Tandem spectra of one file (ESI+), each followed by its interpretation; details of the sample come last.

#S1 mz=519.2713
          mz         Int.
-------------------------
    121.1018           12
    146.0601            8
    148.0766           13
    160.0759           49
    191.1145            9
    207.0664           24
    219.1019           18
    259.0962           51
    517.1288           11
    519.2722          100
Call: Ion C27H39N2O8+, likely [M+H]+ of C27H38N2O8; structure open. This scan alone may not settle the call. (p = 0.71). Eluted at 2.6 min.

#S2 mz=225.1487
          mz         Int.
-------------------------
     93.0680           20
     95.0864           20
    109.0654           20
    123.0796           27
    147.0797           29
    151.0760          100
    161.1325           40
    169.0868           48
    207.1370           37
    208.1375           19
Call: The ion is C13H21O3+. This scan alone may not settle the call. (p = 0.97). Eluted at 2.6 min.

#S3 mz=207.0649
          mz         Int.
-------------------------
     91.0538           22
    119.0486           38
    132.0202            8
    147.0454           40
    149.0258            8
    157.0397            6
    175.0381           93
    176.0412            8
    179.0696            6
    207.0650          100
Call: Ion C11H11O4+, likely [M+H]+ of C11H10O4; structure open. This scan alone may not settle the call. (p = 0.77). Eluted at 2.7 min.

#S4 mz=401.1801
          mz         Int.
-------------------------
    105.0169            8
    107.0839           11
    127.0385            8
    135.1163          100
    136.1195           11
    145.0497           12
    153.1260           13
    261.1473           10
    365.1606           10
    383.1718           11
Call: Ion C19H29O9+, likely [M+H]+ of C19H28O9; structure open. (p = 0.72). Eluted at 2.7 min.

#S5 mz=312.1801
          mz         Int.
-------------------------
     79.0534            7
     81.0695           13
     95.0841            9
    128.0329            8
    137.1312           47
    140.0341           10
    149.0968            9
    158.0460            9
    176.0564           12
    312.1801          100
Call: Ion formula probably C16H26NO5+. This scan alone may not settle the call. Eluted at 2.7 min.

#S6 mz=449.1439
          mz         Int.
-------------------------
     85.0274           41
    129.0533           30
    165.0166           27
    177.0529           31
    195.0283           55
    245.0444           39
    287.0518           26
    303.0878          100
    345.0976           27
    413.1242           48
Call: Ion C22H25O10+, likely [M+H]+ of C22H24O10; structure open. Eluted at 2.7 min.

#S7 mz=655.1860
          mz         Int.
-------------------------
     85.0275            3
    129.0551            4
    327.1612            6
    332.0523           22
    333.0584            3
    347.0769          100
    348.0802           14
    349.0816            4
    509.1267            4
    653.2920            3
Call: The ion is C29H35O17+. Eluted at 2.8 min.

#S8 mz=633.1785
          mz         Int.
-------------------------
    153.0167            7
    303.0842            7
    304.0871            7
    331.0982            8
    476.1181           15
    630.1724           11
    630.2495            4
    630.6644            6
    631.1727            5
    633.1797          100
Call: The ion is C28H34NaO15+. Eluted at 2.8 min.

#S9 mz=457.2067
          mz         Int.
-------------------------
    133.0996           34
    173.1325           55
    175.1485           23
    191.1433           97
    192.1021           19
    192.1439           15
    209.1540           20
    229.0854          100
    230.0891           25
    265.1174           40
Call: Ion formula probably C22H33O10+. (p = 0.81). Eluted at 2.8 min.

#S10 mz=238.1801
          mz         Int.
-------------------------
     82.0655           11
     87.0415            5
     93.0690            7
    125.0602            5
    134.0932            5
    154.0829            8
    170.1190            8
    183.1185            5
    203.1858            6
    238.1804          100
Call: Ion formula probably C14H24NO2+. Eluted at 2.8 min.

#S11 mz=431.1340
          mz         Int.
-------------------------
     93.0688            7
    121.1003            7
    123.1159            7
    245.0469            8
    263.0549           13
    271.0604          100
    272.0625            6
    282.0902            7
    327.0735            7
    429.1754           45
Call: Ion formula probably C22H23O9+. (p = 0.62). Eluted at 2.8 min.

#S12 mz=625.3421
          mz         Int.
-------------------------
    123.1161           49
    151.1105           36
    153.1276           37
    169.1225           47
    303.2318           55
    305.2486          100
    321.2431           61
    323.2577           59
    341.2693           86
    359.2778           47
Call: Small ions: 169.1225 C10H17O2+, 153.1276 C10H17O+, 123.1161 C9H15+. Eluted at 2.8 min.

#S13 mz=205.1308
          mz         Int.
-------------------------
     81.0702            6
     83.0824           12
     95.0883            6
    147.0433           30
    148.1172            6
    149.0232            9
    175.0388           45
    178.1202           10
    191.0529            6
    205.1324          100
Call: Precursor loses HCN to 178.1202. Small ions: 81.0702 C6H9+. Eluted at 2.8 min.

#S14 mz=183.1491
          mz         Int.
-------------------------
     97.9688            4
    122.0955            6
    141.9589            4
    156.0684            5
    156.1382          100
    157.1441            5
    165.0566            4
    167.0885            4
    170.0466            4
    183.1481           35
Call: Ion C10H19N2O+, likely [M+H]+ of C10H18N2O; structure open. This scan alone may not settle the call. (p = 0.92). Eluted at 2.8 min.

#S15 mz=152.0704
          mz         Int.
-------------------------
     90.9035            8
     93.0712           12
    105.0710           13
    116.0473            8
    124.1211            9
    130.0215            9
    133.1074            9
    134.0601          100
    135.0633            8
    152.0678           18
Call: Ion C8H10NO2+, likely [M+H]+ of C8H9NO2; structure open. This scan alone may not settle the call. (p = 0.84). Eluted at 2.9 min.

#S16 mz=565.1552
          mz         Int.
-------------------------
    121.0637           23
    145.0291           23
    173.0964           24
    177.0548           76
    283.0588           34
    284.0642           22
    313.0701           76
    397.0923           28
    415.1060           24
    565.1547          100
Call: [M+H]+ of C26H28O14; a weak lead is Isovitexin 2''-O-arabinoside, O=c1cc(-c2ccc(O)cc2)oc2cc(O)c(C3OC(CO)C(O)C(O)C3OC3OCC(O)C(O)C3O)c(O)c12 or something close to it. (p = 0.70). Eluted at 2.9 min.

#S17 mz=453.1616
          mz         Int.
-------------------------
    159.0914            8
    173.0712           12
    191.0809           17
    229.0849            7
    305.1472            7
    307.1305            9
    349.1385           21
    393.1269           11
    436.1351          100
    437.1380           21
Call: Precursor loses NH3 to 436.1351. Small ions: 159.0914 C10H11N2+. Eluted at 2.9 min.

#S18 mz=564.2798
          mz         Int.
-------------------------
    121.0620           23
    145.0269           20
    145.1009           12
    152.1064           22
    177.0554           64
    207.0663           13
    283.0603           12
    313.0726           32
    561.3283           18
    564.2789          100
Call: Small ions: 152.1064 C9H14NO+, 145.1009 C11H13+. Eluted at 2.9 min.

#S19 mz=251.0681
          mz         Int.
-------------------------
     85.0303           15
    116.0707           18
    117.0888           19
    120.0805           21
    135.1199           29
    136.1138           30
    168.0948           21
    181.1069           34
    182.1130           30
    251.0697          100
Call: Small ions: 120.0805 C8H10N+, 116.0707 C5H10NO2+. Eluted at 2.9 min.

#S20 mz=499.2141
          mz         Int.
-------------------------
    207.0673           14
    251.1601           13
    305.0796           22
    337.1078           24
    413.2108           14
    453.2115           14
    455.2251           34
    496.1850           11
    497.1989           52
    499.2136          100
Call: Unassigned. Eluted at 2.9 min.

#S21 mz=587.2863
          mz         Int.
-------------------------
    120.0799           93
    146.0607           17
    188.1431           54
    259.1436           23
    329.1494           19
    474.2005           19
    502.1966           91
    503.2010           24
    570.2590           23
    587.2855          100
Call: Ion C33H39N4O6+, likely [M+H]+ of C33H38N4O6; structure open. Likely class: Carboxylic acids and derivatives. (p = 0.86). Eluted at 2.9 min.

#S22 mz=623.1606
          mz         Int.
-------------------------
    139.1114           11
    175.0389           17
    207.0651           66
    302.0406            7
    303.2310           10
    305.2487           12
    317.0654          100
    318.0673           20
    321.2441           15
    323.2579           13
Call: [M+H]+ of C28H30O16; a weak lead is COc1cc(-c2oc3cc(O)cc(O)c3c(=O)c2OC2OC(COC(=O)CC(C)(O)CC(=O)O)C(O)C(O)C2O)ccc1O or something close to it. (p = 0.52). Eluted at 2.9 min.
Possible structures for C28H30O16 [M+H]+ (probability): COc1cc(-c2oc3cc(O)cc(O)c3c(=O)c2OC2OC(COC(=O)CC(C)(O)CC(=O)O)C(O)C(O)C2O)ccc1O, p=23%; none of these, p=77%

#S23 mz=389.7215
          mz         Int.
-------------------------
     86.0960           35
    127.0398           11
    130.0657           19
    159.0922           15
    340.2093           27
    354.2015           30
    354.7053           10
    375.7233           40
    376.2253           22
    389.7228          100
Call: Small ions: 86.0960 C5H12N+. Eluted at 3.0 min.

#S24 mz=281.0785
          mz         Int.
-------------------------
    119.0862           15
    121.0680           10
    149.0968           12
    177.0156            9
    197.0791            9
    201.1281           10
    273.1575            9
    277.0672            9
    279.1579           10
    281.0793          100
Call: Ion formula probably C15H14NaO4+. This scan alone may not settle the call. Eluted at 3.1 min.

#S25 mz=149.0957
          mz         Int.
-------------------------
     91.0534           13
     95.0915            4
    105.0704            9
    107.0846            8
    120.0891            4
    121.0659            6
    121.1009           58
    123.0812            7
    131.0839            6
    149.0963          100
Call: The ion is C10H13O+. This scan alone may not settle the call. (p = 0.96). Eluted at 3.1 min.
Possible structures for C10H14O2 [M+H-H2O]+ (probability): 4-hydroxy-3-methyl-6-propan-2-ylidenecyclohex-2-en-1-one, CC1=CC(=O)C(=C(C)C)CC1O, p=20%; C=C(C)C1CC(=O)C2(C)OC2C1, p=5%; 4-hydroxy-2,5,5-trimethylcyclohepta-2,6-dien-1-one, CC1=CC(O)C(C)(C)C=CC1=O, p=3%; none of these, p=72%

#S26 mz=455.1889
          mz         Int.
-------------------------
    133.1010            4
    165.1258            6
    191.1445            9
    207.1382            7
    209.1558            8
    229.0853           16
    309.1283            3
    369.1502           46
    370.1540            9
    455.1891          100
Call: Ion C20H32NaO10+, likely [M+Na]+ of C20H32O10; structure open. (p = 0.72). Eluted at 3.1 min.

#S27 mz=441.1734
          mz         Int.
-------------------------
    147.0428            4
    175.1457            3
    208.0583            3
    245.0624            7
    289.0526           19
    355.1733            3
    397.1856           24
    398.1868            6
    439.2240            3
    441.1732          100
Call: Ion formula probably C19H30NaO10+. Eluted at 3.1 min.

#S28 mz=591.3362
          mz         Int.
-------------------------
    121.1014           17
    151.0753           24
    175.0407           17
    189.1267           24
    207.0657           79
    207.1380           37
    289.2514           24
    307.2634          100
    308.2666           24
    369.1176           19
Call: Small ions: 151.0753 C9H11O2+, 121.1014 C9H13+. Eluted at 3.1 min.

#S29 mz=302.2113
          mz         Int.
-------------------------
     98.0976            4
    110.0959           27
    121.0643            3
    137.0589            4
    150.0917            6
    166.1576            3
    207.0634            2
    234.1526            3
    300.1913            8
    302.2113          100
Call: Ion C19H28NO2+, likely [M+H]+ of C19H27NO2; structure open. (p = 0.73). Eluted at 3.2 min.

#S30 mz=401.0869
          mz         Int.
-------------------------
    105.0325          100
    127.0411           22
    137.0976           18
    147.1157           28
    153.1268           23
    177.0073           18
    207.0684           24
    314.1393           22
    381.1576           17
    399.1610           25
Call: Ion formula probably C20H17O9+. This ion alone may not settle the call. Much of the strong signal is not assigned to this ion. Eluted at 3.2 min.

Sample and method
Sample origin: Citrus sinensis
MS platform: maXis 4G
Preparation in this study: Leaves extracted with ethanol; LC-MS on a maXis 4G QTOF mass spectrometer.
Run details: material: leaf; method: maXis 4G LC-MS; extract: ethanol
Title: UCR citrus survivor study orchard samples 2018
